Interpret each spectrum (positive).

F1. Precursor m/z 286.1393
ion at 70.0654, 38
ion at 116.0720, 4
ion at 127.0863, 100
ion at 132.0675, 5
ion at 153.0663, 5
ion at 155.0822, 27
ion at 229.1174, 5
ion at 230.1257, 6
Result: [M+H]+ of C12H19N3O5; probably Glycyl-prolyl-hydroxyproline, NCC(=O)N1CCCC1C(=O)N1CC(O)CC1C(=O)O or a near isomer. Class: Carboxylic acids and derivatives. (p = 0.78). RT 40 s.
Structure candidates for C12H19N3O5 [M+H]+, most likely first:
- Glycyl-prolyl-hydroxyproline, NCC(=O)N1CCCC1C(=O)N1CC(O)CC1C(=O)O: 0.78
- Gly-Pro-Hyp, NCC(=O)N1CCCC1C(=O)N1CCC(O)C1C(=O)O: 0.03
- none of these: 0.19
Peak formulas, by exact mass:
- 229.1174: C10H17N2O4+ loss of C2H3NO
- 127.0863: C6H11N2O+
- 70.0654: C4H8N+

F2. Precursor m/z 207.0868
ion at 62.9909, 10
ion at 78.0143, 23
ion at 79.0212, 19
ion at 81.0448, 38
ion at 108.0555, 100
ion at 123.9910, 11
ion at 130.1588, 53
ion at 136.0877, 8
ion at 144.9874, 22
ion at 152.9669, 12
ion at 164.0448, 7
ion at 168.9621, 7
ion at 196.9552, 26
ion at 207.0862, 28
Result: Ion formula probably C9H11N4O2+. This scan alone may not settle the call. Much of the strong signal is not assigned to this ion. RT 54 s.

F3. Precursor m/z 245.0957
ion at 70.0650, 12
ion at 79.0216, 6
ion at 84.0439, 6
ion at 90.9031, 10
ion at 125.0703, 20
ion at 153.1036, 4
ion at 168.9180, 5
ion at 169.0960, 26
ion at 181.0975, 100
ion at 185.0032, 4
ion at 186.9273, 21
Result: Small ions: 125.0703 C6H9N2O+, 84.0439 C4H6NO+, 70.0650 C4H8N+. No confident formula. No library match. RT 68 s.

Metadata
Sample origin: Streptomyces sp. BRA-346
Acquired on: ESI-qQTOF Impact II
Extract: ethyl acetate crude extract
Treatment: ampicillin
Medium: A1 medium
Dose: 100 ug/ml
Data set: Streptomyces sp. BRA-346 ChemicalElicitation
